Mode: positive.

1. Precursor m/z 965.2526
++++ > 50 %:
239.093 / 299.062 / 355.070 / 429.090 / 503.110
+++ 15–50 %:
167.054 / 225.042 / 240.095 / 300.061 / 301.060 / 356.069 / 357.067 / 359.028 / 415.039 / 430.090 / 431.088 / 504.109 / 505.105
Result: Likely siloxane background ion. Confidence 0.95. RT 5.8 min.

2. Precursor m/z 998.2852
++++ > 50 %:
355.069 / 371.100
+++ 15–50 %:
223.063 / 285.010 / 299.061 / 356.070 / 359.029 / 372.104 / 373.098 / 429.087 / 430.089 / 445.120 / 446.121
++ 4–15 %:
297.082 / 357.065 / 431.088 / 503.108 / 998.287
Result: Likely siloxane background ion. Confidence 0.95. RT 5.8 min.

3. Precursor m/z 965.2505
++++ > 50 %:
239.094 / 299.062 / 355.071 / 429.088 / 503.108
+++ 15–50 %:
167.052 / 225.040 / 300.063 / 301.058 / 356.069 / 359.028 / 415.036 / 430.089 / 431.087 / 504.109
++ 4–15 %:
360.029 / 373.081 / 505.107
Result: Likely siloxane background ion. Confidence 0.95. RT 5.8 min.

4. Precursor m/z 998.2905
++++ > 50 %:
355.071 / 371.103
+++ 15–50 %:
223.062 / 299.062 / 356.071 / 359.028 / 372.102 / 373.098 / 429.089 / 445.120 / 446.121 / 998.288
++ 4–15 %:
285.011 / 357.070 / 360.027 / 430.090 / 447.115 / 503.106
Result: Likely siloxane background ion. This scan alone may not settle the call. Confidence 0.93. RT 5.8 min.

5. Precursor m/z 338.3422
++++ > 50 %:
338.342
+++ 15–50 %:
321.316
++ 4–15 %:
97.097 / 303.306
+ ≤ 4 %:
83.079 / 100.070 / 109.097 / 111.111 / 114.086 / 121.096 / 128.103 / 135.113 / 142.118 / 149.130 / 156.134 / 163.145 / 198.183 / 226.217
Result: Probably FA 22:1 amide, C22H43NO, as [M+H]+. This scan alone may not settle the call. Confidence 0.82. RT 5.9 min.
Peaks: 198.183: C12H24NO+ | 226.217: C14H28NO+ | 303.306: C22H39+ loss of H2O + NH3 | 321.316: C22H41O+ loss of NH3 | 338.342: precursor

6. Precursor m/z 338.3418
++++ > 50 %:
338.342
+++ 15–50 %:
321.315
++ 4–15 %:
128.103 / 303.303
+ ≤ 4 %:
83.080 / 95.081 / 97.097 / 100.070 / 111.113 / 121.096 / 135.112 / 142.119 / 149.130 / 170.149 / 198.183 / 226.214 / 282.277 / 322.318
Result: Probably FA 22:1 amide, C22H43NO, as [M+H]+. RT 5.9 min.

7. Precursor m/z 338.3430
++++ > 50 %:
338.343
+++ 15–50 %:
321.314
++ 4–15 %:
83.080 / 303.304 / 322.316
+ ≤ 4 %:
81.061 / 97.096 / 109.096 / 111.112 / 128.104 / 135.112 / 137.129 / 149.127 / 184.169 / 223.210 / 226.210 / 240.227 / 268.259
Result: Probably FA 22:1 amide, C22H43NO, as [M+H]+. RT 6.0 min.

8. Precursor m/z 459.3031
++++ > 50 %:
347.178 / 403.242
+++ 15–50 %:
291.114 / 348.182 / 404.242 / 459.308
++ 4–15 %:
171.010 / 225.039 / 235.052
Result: [M+H]+ of C28H43O3P; best candidate, uncertain: bis(2,4-ditert-butylphenyl) hydrogen phosphite, CC(C)(C)c1ccc(OP(O)Oc2ccc(C(C)(C)C)cc2C(C)(C)C)c(C(C)(C)C)c1. Class: Benzene and substituted derivatives. Confidence 0.52. RT 6.0 min.
Ranked candidates for C28H43O3P [M+H]+: bis(2,4-ditert-butylphenyl) hydrogen phosphite, CC(C)(C)c1ccc(OP(O)Oc2ccc(C(C)(C)C)cc2C(C)(C)C)c(C(C)(C)C)c1: 0.52 | bis(2,6-ditert-butylphenyl) hydrogen phosphite, CC(C)(C)c1cccc(C(C)(C)C)c1OP(O)Oc1c(C(C)(C)C)cccc1C(C)(C)C: 0.03 | other: 0.45
Peaks: 291.114: C16H20O3P+ | 347.178: C20H28O3P+ | 403.242: C24H36O3P+ loss of C4H8

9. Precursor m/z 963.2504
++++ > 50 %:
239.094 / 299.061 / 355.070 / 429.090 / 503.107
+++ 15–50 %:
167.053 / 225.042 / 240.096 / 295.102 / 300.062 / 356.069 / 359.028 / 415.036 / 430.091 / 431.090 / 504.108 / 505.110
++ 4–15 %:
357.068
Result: Likely siloxane background ion. Confidence 0.95. RT 6.0 min.

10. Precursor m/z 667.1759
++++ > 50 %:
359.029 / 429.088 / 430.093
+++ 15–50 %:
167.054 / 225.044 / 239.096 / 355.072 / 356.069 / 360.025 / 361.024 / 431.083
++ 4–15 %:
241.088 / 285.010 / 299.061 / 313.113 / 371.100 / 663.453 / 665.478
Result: Likely siloxane background ion. Confidence 0.95. RT 6.1 min.

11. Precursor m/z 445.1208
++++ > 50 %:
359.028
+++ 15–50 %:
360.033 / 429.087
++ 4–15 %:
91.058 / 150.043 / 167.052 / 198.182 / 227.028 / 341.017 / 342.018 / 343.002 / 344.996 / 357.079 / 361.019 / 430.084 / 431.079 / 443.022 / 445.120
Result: Likely siloxane background ion. Confidence 0.95. RT 6.1 min.

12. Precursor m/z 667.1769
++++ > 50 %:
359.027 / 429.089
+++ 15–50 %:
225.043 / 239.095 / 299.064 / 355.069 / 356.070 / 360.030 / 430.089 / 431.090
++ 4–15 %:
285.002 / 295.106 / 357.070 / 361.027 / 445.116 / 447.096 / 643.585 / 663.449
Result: Likely siloxane background ion. Confidence 0.95. RT 6.1 min.

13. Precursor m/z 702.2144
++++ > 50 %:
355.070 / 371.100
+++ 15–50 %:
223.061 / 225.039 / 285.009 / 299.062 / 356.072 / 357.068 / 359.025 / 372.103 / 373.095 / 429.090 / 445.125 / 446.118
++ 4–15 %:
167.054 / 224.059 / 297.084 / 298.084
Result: Likely siloxane background ion. Confidence 0.95. RT 6.1 min.

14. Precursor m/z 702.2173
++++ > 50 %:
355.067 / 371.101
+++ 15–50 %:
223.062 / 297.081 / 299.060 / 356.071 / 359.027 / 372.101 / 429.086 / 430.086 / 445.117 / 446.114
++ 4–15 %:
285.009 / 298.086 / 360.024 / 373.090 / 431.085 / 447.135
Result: Likely siloxane background ion. Confidence 0.95. RT 6.1 min.

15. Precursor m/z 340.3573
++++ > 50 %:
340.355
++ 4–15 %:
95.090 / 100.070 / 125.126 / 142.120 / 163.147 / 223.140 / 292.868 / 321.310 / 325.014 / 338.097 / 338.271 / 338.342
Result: Ion formula probably C22H46NO+. This scan alone may not settle the call. RT 6.3 min.

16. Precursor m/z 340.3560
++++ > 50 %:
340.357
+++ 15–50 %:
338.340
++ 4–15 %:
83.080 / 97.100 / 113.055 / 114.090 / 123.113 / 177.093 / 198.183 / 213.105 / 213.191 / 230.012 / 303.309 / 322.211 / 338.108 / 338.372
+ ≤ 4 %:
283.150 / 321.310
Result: Ion formula probably C22H46NO+. This scan alone may not settle the call. RT 6.3 min.

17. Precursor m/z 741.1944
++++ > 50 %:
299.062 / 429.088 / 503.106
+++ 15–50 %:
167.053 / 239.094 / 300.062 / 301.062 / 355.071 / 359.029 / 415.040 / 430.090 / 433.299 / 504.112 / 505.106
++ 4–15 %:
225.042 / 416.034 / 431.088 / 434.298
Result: Likely siloxane background ion. Confidence 0.95. RT 6.4 min.

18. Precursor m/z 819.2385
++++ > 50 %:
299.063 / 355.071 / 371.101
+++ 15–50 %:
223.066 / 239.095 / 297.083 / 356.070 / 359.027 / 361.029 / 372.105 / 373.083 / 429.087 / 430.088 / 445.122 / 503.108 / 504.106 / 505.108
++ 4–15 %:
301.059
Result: Likely siloxane background ion. This scan alone may not settle the call. Confidence 0.93. RT 6.4 min.

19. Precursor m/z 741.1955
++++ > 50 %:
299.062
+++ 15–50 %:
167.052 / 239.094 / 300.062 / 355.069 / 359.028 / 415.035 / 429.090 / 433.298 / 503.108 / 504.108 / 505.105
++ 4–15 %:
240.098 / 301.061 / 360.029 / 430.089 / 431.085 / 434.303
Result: Likely siloxane background ion. Confidence 0.95. RT 6.4 min.

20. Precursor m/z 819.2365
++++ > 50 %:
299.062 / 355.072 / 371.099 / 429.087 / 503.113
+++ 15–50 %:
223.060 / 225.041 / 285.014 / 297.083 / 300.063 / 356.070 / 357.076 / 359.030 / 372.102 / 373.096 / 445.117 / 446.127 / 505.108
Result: Likely siloxane background ion. This scan alone may not settle the call. Confidence 0.93. RT 6.4 min.

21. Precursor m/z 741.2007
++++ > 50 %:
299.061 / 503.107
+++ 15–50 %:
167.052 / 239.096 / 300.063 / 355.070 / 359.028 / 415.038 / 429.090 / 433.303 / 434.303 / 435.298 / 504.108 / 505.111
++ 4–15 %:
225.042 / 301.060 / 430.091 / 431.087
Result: Likely siloxane background ion. Confidence 0.95. RT 6.4 min.

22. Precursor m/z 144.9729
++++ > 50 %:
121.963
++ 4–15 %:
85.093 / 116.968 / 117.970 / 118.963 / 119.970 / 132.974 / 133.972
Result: Likely inorganic or metal-containing ion. This scan alone may not settle the call. Confidence 0.71. RT 6.5 min.

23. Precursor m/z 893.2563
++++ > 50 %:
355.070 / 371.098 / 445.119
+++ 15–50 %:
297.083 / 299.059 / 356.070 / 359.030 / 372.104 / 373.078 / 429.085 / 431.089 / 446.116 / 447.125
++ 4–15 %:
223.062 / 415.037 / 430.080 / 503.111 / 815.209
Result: Likely siloxane background ion. This scan alone may not settle the call. Confidence 0.93. RT 6.8 min.

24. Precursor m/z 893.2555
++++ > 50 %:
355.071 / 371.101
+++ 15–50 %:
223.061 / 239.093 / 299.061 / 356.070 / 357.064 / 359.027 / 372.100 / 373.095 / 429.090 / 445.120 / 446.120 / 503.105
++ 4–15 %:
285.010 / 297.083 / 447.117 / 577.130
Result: Likely siloxane background ion. This scan alone may not settle the call. Confidence 0.93. RT 6.8 min.

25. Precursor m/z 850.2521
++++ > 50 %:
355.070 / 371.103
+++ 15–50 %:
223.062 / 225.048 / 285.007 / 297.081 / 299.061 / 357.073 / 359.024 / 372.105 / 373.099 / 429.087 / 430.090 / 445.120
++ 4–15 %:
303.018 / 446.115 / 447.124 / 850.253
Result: Likely siloxane background ion. Confidence 0.95. RT 6.8 min.

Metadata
Organism: Homo sapiens
Instrument: maXis
Run type: standard
Dataset: DrugMetabolism
Accession: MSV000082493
